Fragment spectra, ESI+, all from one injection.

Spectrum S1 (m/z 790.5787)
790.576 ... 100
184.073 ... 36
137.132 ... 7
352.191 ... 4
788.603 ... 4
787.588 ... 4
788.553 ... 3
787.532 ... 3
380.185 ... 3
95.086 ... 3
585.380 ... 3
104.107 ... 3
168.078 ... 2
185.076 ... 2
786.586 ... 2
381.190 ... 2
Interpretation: Tentatively the lipid PC O-38:7 (C46H80NO7P, [M+H]+). A better scan would help confirm this. Estimated probability 0.69. Observed at 1039 s.
Fragment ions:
  95.086 = C7H11+
  104.107 = C5H14NO+
  168.078 = C5H15NO3P+
  184.073 = C5H15NO4P+
  790.576 = C46H81NO7P+ precursor

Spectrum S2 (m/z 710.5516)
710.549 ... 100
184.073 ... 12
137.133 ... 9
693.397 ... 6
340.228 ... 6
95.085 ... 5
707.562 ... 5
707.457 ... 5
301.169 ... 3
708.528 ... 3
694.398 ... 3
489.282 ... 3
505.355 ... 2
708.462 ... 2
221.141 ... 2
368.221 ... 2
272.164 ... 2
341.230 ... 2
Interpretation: Small ions: 95.085 C7H11+. Observed at 1031 s.

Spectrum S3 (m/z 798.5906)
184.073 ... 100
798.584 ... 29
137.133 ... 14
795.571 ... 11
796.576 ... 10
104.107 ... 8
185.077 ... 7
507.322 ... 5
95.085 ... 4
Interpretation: Small ions: 104.107 C5H14NO+. Observed at 1036 s.

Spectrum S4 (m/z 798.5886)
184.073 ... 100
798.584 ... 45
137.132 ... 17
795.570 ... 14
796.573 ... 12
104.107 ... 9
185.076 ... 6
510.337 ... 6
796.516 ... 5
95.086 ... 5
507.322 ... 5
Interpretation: Small ions: 104.107 C5H14NO+, 95.086 C7H11+. Observed at 1038 s.

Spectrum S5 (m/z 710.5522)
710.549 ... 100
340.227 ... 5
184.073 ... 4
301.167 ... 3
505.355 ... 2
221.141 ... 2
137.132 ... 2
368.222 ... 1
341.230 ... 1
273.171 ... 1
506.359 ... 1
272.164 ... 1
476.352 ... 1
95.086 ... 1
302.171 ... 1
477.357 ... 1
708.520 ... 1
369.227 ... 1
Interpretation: Small ions: 95.086 C7H11+. Observed at 1040 s.

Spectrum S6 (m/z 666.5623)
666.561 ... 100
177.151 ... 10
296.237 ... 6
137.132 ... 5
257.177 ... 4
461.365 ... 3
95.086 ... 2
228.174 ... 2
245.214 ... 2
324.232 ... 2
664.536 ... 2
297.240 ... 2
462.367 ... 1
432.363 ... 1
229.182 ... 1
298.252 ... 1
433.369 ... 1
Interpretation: Small ions: 95.086 C7H11+. Observed at 1028 s.

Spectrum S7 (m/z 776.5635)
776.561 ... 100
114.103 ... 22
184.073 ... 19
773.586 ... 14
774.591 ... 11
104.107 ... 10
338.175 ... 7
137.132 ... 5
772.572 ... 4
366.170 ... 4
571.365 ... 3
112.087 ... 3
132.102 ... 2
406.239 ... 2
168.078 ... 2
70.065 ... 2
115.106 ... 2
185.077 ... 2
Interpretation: Likely formula C45H78NO7P ([M+H]+, ion C45H79NO7P+). Likely class: Glycerophospholipids. A better scan would help confirm this. Estimated probability 0.78. Observed at 1023 s.
Fragment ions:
  70.065 = C4H8N+
  104.107 = C5H14NO+
  132.102 = C6H14NO2+
  168.078 = C5H15NO3P+
  184.073 = C5H15NO4P+
  338.175 = C21H24NO3+
  406.239 = C26H32NO3+
  776.561 = C45H79NO7P+ precursor

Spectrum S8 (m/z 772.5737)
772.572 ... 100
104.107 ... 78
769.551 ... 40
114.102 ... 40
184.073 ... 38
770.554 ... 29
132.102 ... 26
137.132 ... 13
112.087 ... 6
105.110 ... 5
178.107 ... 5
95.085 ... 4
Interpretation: Small ions: 104.107 C5H14NO+, 95.085 C7H11+. Possible markers: 104.107 (choline). Observed at 1027 s.

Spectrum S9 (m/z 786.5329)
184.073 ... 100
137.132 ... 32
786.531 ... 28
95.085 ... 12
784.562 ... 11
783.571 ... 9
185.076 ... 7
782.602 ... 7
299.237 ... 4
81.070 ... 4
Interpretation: Best ion formula, uncertain: C44H78NNaO7P+. Another ion of the same compound would help confirm this. Estimated probability 0.55. Observed at 1031 s.
Fragment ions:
  81.070 = C6H9+
  95.085 = C7H11+

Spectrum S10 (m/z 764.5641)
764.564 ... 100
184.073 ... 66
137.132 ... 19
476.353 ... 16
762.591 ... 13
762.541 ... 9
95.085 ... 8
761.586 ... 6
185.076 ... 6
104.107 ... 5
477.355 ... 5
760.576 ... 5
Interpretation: Best ion formula, uncertain: C44H79NO7P+. A better scan would help confirm this. Estimated probability 0.70. Observed at 1037 s.
Fragment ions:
  95.085 = C7H11+
  104.107 = C5H14NO+
  184.073 = C5H15NO4P+
  476.353 = C25H51NO5P+
  764.564 = C44H79NO7P+ precursor

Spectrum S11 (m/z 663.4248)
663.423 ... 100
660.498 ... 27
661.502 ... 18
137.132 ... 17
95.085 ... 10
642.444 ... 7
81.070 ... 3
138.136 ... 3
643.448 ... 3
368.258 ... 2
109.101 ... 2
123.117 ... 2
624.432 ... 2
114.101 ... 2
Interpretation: Small ions: 109.101 C8H13+, 95.085 C7H11+, 81.070 C6H9+. Observed at 1038 s.

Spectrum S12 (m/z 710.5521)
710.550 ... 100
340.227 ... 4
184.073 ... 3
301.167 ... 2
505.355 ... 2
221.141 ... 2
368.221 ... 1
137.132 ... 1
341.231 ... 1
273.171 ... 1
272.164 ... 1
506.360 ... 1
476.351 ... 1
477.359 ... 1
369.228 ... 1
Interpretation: Tentative formulas, best first: C41H77NO6P+ (score 0.09, explains 100%). Observed at 1037 s.

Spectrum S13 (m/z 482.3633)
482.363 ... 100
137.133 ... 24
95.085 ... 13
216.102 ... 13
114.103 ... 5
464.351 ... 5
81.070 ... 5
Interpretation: Tentative formulas, best first: C31H48NO3+ (score 0.81, explains 100%); C24H53NO6P+ (score 0.18, explains 100%). If right, neutral C31H47NO3, [M+H]+. If C31H48NO3+: peaks explained: 464.351 C31H46NO2+, 216.102 C13H14NO2+, 95.085 C7H11+, 81.070 C6H9+. Neutral losses: H2O to 464.351. Observed at 1037 s.

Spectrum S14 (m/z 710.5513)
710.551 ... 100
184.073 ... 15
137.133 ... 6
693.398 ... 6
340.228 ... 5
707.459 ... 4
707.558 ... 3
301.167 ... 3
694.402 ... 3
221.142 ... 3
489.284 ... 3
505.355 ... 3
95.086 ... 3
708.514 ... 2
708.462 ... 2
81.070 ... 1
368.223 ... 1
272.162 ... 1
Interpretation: Small ions: 95.086 C7H11+, 81.070 C6H9+. Observed at 1034 s.

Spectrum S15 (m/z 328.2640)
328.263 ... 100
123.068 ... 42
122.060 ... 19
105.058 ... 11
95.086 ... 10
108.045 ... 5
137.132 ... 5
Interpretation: Tentative formulas, best first: C22H34NO+ (score 0.86, explains 100%). If right, neutral C22H33NO, [M+H]+. If C22H34NO+: fragment formulas: 122.060 C7H8NO+, 108.045 C6H6NO+, 95.086 C7H11+. Observed at 1030 s.

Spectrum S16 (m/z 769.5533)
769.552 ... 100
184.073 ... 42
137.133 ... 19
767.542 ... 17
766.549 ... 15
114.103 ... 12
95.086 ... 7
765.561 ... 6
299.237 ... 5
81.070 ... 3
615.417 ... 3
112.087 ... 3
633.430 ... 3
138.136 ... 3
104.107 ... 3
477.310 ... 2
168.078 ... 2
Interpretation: Small ions: 104.107 C5H14NO+, 95.086 C7H11+, 81.070 C6H9+. Observed at 1020 s.

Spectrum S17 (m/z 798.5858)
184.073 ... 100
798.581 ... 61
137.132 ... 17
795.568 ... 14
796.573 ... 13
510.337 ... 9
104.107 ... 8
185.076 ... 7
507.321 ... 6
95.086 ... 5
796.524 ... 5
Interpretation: Small ions: 104.107 C5H14NO+, 95.086 C7H11+. Observed at 1039 s.

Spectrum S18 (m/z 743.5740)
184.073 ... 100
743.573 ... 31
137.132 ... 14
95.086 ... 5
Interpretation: Small ions: 95.086 C7H11+. Observed at 1034 s.

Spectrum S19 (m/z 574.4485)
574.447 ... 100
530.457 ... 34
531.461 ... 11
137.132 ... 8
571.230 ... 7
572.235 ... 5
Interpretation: Neutral losses: CO2 to 530.457. Observed at 1021 s.

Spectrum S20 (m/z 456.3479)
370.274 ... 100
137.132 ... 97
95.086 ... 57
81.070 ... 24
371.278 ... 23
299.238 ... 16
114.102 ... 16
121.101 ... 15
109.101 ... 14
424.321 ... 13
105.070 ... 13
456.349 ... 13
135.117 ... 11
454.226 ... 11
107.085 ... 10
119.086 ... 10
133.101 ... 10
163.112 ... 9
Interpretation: Likely formula C29H45NO3 ([M+H]+, ion C29H46NO3+). Estimated probability 0.74. Observed at 1034 s.
Fragment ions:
  81.070 = C6H9+
  95.086 = C7H11+
  105.070 = C8H9+
  107.085 = C8H11+
  109.101 = C8H13+
  119.086 = C9H11+
  133.101 = C10H13+
  135.117 = C10H15+
  163.112 = C11H15O+
  299.238 = C21H31O+
  370.274 = C24H36NO2+ loss of C5H10O
  424.321 = C28H42NO2+ loss of CH4O
  456.349 = C29H46NO3+ precursor

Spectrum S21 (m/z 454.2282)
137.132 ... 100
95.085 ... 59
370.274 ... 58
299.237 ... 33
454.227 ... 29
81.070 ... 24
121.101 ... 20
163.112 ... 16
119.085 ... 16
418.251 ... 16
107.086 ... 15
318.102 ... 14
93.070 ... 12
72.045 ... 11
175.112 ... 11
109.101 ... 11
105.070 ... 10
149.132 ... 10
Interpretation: Neutral losses: HCl to 418.251. Small ions: 149.132 C11H17+, 119.085 C9H11+, 109.101 C8H13+, 107.086 C8H11+, 105.070 C8H9+, 95.085 C7H11+, 93.070 C7H9+, 81.070 C6H9+, 72.045 C3H6NO+. Observed at 1032 s.

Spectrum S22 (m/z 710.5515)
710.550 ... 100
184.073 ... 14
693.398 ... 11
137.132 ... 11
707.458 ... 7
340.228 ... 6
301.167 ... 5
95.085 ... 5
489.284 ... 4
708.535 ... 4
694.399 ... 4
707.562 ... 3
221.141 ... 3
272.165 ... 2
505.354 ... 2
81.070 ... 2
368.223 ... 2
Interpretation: Small ions: 95.085 C7H11+, 81.070 C6H9+. Observed at 1032 s.

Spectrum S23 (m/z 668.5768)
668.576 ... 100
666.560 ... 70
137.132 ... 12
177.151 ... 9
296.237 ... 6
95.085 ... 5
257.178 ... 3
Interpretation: Tentative formulas, best first: C47H74NO+ (score 0.42, explains 100%). Observed at 1032 s.

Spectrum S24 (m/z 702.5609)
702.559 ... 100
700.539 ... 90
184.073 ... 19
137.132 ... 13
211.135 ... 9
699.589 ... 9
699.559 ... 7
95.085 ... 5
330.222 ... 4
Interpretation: Small ions: 95.085 C7H11+. Observed at 1032 s.

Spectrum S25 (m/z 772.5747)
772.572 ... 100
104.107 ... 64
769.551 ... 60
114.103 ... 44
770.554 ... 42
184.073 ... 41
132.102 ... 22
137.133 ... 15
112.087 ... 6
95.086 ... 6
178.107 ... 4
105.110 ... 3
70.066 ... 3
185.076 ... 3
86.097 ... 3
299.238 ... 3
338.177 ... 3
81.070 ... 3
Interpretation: Small ions: 104.107 C5H14NO+, 95.086 C7H11+, 70.066 C4H8N+. Possible markers: 104.107 (choline). Observed at 1025 s.

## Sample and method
Source: Dictyonella (sponge)
Run details: setting: Solomon Islands; material: frozen sponge tissue; method: C18 reversed phase, positive ESI, Bruker ImpactII Qq-TOF; extract: dichloromethane-methanol (1:1)
Project: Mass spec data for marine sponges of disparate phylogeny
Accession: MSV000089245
